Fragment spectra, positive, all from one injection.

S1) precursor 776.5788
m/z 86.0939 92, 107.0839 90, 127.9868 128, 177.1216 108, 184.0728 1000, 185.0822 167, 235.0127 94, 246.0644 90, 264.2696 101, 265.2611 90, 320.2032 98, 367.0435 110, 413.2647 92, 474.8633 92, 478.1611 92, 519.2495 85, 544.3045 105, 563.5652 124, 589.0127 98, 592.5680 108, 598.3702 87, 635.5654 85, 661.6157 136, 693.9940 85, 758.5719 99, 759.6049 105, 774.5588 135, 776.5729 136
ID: Ion formula probably C42H83NO9P+. Likely class: Glycerophospholipids. Confidence 0.83. RT 495 s.
Peak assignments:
  184.0728 C5H15NO4P+
  185.0822 C9H13O4+
  264.2696 C18H34N+
  320.2032 C22H26NO+
  413.2647 C19H42O7P+
  592.5680 C38H74NO3+
  635.5654 C40H75O5+
  758.5719 C42H81NO8P+ (loss of H2O)
  776.5729 C42H83NO9P+ (precursor)

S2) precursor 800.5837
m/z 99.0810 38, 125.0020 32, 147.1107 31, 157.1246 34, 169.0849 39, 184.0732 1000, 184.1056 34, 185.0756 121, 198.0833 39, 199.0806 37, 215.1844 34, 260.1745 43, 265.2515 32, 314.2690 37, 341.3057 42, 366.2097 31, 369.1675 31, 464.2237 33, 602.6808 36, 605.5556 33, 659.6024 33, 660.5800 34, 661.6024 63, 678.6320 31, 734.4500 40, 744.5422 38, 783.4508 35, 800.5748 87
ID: Likely the lipid PC 36:3;O (C44H82NO9P, [M+H]+). Confidence 0.75. RT 568 s.
Peak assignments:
  184.0732 C5H15NO4P+
  341.3057 C21H41O3+
  800.5748 C44H83NO9P+ (precursor)

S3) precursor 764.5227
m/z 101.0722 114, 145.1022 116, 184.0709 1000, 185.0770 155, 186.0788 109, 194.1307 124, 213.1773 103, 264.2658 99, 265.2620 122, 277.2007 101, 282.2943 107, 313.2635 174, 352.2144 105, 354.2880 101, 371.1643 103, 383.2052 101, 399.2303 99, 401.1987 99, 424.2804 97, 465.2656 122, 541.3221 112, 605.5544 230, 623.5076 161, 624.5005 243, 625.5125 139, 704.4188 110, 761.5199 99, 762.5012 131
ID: Ion formula probably C43H75NO8P+. RT 578 s.

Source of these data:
Acquired on: maXis
Preparation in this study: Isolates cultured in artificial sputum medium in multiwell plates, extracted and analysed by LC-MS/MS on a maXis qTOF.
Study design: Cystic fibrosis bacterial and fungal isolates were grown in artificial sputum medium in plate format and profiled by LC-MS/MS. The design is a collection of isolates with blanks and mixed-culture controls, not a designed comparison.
Run type: pooled QC
Data set: CF Strains ASM Media
Tags: Cystic Fibrosis, isolates, pathogen
